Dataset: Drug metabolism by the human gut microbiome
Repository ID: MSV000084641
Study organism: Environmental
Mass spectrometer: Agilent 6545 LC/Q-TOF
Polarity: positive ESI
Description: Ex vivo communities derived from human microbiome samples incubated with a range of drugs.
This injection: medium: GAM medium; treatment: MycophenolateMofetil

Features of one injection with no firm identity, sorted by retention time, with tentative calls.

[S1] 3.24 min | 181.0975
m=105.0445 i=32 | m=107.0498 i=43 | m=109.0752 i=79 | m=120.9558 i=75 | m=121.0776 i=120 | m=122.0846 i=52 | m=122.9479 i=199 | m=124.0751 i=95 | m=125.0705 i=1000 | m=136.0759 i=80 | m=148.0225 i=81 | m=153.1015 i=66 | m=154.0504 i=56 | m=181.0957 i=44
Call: Ion formula probably C9H13N2O2+.
Peak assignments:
  107.0498: C7H7O+ loss of C2H6N2O
  109.0752: C6H9N2+ loss of C3H4O2
  124.0751: C7H10NO+ loss of C2H3NO
  125.0705: C6H9N2O+ loss of C3H4O
  136.0759: C8H10NO+ loss of CH3NO
  153.1015: C8H13N2O+ loss of CO
  181.0957: precursor

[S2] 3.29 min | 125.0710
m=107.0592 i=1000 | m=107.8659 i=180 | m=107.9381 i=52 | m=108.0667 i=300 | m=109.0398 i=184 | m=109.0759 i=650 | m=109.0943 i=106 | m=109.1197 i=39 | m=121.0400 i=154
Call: Likely formula C6H8N2O ([M+H]+, ion C6H9N2O+).

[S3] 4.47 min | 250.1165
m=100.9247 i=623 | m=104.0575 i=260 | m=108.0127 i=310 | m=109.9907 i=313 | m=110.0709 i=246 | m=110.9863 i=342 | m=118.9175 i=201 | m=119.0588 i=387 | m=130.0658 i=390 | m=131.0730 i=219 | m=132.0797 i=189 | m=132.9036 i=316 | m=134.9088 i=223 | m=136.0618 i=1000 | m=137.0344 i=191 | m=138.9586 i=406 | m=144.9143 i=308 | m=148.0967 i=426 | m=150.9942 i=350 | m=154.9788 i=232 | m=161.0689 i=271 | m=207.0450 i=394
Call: Losses from the precursor: C6H10O4 to 104.0575. By mass alone: 148.0967 C6H14NO3+, 110.0709 C5H8N3+. Commonly read as 110.0709 (histidine immonium), though other structures fit.

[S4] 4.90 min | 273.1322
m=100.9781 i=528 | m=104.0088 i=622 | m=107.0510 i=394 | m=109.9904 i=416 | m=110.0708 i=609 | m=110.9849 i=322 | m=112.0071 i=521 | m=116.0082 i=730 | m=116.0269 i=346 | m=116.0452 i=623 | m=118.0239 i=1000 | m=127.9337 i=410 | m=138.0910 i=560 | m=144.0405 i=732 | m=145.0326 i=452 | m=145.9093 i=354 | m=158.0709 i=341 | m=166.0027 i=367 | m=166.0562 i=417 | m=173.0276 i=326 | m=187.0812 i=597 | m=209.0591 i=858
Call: By mass alone: 138.0910 C8H12NO+, 110.0708 C5H8N3+. Commonly read as 110.0708 (histidine immonium), though other structures fit.

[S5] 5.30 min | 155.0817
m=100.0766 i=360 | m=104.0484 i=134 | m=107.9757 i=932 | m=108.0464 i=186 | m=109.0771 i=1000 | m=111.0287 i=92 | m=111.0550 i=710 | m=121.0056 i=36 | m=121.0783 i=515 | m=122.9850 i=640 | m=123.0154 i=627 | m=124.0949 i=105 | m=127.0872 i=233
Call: Losses from the precursor: CO to 127.0872, CH2O2 to 109.0771. By mass alone: 111.0550 C5H7N2O+.

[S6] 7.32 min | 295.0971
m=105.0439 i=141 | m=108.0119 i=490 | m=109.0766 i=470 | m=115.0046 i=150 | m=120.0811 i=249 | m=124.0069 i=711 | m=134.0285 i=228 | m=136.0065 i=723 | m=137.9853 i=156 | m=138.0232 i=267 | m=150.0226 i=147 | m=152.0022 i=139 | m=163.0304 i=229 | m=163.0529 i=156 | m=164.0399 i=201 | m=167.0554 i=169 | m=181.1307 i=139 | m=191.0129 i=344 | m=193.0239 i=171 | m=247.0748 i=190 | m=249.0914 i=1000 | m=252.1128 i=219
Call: Losses from the precursor: CH2O2 to 249.0914. By mass alone: 120.0811 C8H10N+. Commonly read as 120.0811 (phenylalanine immonium), though other structures fit.

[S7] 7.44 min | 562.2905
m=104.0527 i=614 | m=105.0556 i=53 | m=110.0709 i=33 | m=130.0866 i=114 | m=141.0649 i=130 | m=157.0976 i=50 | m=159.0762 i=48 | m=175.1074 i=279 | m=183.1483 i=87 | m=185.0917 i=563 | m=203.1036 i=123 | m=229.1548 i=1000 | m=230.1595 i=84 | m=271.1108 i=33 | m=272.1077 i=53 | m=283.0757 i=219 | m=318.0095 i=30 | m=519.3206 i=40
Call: Likely formula C24H43N5O8S ([M+H]+, ion C24H44N5O8S+).
Peak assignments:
  104.0527: C4H10NS+
  130.0866: C6H12NO2+
  157.0976: C7H13N2O2+
  159.0762: C6H11N2O3+
  175.1074: C7H15N2O3+
  183.1483: C10H19N2O+
  185.0917: C8H13N2O3+
  203.1036: C8H15N2O4+
  229.1548: C11H21N2O3+

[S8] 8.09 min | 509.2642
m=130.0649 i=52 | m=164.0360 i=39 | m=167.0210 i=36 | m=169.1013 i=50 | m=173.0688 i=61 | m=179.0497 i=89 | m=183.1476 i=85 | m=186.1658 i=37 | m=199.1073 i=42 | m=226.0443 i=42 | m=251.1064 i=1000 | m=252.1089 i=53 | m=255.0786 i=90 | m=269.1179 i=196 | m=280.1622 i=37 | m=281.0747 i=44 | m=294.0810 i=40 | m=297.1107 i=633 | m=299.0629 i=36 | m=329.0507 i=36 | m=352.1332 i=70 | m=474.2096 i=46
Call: By mass alone: 169.1013 C13H13+, 130.0649 C9H8N+.

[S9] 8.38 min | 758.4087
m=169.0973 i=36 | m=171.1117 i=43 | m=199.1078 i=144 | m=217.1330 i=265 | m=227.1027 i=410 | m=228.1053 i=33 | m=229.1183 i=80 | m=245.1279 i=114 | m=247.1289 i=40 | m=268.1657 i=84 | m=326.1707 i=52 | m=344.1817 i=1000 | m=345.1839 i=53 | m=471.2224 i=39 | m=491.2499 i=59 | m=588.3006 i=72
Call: Likely formula C37H55N7O10 ([M+H]+, ion C37H56N7O10+).
Candidates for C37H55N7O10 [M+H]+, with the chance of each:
  CC(NC(=O)C(N)C(C)C)C(=O)N1CCCC1C(=O)NC(Cc1ccccc1)C(=O)N1CCCC1C(=O)NC(CCC(=O)O)C(=O)NC(C(=O)O)C(C)C (in silico), p=0.22
  none of these, p=0.78
Peak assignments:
  199.1078: C9H15N2O3+
  217.1330: C13H17N2O+
  227.1027: C10H15N2O4+
  229.1183: C10H17N2O4+
  245.1279: C14H17N2O2+
  268.1657: C13H22N3O3+
  326.1707: C15H24N3O5+
  344.1817: C15H26N3O6+
  491.2499: C24H35N4O7+
  588.3006: C24H42N7O10+ loss of C13H14

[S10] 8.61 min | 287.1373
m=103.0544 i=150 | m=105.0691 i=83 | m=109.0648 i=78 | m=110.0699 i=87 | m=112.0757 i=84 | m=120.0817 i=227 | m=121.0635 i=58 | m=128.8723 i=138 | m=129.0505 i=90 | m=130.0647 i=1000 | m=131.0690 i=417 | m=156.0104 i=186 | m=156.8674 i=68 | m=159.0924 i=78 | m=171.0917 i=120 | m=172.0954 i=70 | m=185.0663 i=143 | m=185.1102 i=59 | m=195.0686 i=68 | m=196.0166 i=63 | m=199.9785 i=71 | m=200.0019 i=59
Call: By mass alone: 171.0917 C11H11N2+, 130.0647 C9H8N+, 112.0757 C6H10NO+, 109.0648 C7H9O+, 103.0544 C8H7+. Commonly read as 130.0647 (indole methylene), though other structures fit.

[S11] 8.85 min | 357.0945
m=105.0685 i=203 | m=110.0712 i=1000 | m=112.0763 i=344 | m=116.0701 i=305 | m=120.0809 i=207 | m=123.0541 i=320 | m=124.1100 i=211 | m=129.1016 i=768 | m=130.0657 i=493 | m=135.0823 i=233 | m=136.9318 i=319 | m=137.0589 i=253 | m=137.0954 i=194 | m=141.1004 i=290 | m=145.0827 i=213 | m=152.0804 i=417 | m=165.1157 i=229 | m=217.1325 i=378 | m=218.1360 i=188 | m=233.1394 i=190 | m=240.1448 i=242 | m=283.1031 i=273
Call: By mass alone: 130.0657 C9H8N+, 120.0809 C8H10N+, 110.0712 C5H8N3+. Commonly read as 130.0657 (indole methylene), 120.0809 (phenylalanine immonium), 110.0712 (histidine immonium), though other structures fit.

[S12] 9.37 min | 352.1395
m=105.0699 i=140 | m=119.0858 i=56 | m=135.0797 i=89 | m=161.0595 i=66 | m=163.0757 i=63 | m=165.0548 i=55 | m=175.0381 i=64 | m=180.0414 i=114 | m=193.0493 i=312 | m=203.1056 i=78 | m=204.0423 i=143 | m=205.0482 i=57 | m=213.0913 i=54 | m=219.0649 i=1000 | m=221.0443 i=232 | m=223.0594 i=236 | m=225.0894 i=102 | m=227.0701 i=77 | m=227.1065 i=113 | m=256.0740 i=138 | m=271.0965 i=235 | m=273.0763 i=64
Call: Ion formula probably C17H22NO7+.
Peak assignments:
  105.0699: C8H9+
  119.0858: C9H11+
  135.0797: C9H11O+
  161.0595: C10H9O2+ loss of C7H13NO5
  163.0757: C10H11O2+ loss of C7H11NO5
  165.0548: C9H9O3+ loss of C8H13NO4
  175.0381: C10H7O3+ loss of C7H15NO4
  180.0414: C9H8O4+•
  193.0493: C10H9O4+ loss of C7H13NO3
  204.0423: C11H8O4+•
  213.0913: C14H13O2+ loss of C3H9NO5
  219.0649: C12H11O4+ loss of C5H11NO3
  221.0443: C11H9O5+ loss of C6H13NO2
  223.0594: C11H11O5+ loss of C6H11NO2
  227.0701: C14H11O3+ loss of C3H11NO4
  227.1065: C15H15O2+ loss of C2H7NO5
  256.0740: C15H12O4+•
  271.0965: C16H15O4+ loss of CH7NO3
  273.0763: C15H13O5+ loss of C2H9NO2

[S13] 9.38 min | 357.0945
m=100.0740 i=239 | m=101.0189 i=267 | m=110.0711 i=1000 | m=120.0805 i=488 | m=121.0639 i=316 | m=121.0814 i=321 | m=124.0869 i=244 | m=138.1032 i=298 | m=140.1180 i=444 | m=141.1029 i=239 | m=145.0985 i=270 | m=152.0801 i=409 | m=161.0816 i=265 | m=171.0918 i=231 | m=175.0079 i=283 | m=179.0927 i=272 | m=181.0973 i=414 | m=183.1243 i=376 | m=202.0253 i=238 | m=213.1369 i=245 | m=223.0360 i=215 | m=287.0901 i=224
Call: By mass alone: 171.0918 C11H11N2+, 140.1180 C7H14N3+, 124.0869 C6H10N3+, 120.0805 C8H10N+, 110.0711 C5H8N3+. Commonly read as 120.0805 (phenylalanine immonium), 110.0711 (histidine immonium), though other structures fit.

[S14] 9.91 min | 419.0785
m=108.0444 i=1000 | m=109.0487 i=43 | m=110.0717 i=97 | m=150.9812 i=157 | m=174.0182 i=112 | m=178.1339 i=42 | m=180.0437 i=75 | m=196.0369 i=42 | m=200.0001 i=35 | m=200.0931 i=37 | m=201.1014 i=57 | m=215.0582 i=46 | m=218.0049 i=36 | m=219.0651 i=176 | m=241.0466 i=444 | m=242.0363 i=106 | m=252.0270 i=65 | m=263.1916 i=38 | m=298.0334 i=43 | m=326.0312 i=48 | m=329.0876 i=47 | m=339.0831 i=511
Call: By mass alone: 110.0717 C5H8N3+, 108.0444 C6H6NO+.

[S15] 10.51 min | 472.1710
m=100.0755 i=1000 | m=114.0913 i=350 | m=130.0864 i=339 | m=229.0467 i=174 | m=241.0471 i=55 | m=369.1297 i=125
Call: By mass alone: 130.0864 C6H12NO2+, 114.0913 C6H12NO+, 100.0755 C5H10NO+.

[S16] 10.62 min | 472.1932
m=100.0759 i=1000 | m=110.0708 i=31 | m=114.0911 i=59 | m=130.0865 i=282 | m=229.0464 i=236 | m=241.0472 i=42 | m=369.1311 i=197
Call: Likely formula C23H31NO8 ([M+Na]+, ion C23H31NNaO8+). This ion alone may not settle the call.
Peak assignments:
  100.0759: C5H10NO+
  114.0911: C6H12NO+
  130.0865: C6H12NO2+
  229.0464: C11H10NaO4+
  241.0472: C12H10NaO4+
  369.1311: C19H22NaO6+ loss of C4H9NO2

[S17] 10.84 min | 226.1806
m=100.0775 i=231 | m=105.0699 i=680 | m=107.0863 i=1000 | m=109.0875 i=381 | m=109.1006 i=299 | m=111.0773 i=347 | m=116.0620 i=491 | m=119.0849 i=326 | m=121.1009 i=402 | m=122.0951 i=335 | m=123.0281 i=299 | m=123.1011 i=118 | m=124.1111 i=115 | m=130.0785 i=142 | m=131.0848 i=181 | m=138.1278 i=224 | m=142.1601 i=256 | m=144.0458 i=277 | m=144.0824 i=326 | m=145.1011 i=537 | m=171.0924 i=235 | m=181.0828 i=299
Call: Ion formula probably C13H24NO2+.
Peak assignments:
  105.0699: C8H9+ loss of C5H15NO2
  107.0863: C8H11+ loss of C5H13NO2
  109.1006: C8H13+ loss of C5H11NO2
  116.0620: C9H8+•
  119.0849: C9H11+ loss of C4H13NO2
  121.1009: C9H13+ loss of C4H11NO2
  124.1111: C8H14N+ loss of C5H10O2
  130.0785: C10H10+•
  131.0848: C10H11+ loss of C3H13NO2
  138.1278: C9H16N+ loss of C4H8O2
  145.1011: C11H13+ loss of C2H11NO2

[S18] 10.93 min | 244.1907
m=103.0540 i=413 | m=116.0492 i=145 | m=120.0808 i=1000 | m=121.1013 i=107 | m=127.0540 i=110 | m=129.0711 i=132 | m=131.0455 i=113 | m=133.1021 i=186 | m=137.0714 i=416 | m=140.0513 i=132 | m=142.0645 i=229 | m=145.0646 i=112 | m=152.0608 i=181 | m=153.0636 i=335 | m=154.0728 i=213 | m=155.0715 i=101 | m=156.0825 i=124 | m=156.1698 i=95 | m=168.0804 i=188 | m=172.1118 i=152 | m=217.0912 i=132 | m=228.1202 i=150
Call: Ion formula probably C13H26NO3+. Some main peaks are unassigned, so the spectrum may be mixed.

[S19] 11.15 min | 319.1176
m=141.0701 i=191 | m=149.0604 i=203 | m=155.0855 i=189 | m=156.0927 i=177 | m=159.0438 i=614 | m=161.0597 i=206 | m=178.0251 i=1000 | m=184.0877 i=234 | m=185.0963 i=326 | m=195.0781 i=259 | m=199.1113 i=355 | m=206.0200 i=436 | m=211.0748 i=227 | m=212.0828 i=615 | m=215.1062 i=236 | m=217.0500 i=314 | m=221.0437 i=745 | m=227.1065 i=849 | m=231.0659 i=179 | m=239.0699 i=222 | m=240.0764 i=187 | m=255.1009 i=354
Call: Likely formula C17H18O6 ([M+H]+, ion C17H19O6+).
Peak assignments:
  141.0701: C11H9+ loss of C6H10O6
  149.0604: C9H9O2+ loss of C8H10O4
  155.0855: C12H11+ loss of C5H8O6
  156.0927: C12H12+•
  159.0438: C10H7O2+ loss of C7H12O4
  161.0597: C10H9O2+ loss of C7H10O4
  178.0251: C9H6O4+•
  184.0877: C13H12O+•
  185.0963: C13H13O+ loss of C4H6O5
  199.1113: C14H15O+ loss of C3H4O5
  206.0200: C10H6O5+•
  211.0748: C14H11O2+ loss of C3H8O4
  212.0828: C14H12O2+•
  215.1062: C14H15O2+ loss of C3H4O4
  217.0500: C12H9O4+ loss of C5H10O2
  221.0437: C11H9O5+ loss of C6H10O
  227.1065: C15H15O2+ loss of C2H4O4
  231.0659: C13H11O4+ loss of C4H8O2
  239.0699: C15H11O3+ loss of C2H8O3
  255.1009: C16H15O3+ loss of CH2O2 + H2O

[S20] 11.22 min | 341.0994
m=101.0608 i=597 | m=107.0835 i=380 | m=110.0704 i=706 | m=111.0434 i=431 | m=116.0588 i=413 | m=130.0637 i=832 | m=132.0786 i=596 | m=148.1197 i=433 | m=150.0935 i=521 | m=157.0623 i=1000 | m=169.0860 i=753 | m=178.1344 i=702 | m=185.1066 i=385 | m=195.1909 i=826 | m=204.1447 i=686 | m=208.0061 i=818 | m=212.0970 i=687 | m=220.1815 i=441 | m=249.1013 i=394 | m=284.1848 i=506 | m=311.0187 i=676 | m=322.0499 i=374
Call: By mass alone: 169.0860 C9H13O3+.

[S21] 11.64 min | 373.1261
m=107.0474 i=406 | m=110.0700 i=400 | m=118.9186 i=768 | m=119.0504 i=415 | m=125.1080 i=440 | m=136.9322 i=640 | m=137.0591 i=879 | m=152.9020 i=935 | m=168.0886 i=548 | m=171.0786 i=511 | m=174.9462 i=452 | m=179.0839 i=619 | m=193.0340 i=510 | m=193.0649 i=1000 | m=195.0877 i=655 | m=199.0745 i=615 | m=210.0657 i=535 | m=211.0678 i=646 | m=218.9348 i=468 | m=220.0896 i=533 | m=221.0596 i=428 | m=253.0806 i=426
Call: Ion formula probably C18H22NaO7+.

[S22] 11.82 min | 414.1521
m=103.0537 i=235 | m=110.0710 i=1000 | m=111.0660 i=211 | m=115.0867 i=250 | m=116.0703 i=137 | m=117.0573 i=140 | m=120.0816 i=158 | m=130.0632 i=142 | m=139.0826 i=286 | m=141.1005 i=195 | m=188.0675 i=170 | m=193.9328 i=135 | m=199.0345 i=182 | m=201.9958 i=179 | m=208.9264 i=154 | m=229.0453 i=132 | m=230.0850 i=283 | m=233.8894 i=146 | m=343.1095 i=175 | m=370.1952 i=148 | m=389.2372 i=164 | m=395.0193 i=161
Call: By mass alone: 116.0703 C5H10NO2+, 115.0867 C5H11N2O+, 110.0710 C5H8N3+. Commonly read as 110.0710 (histidine immonium), though other structures fit.
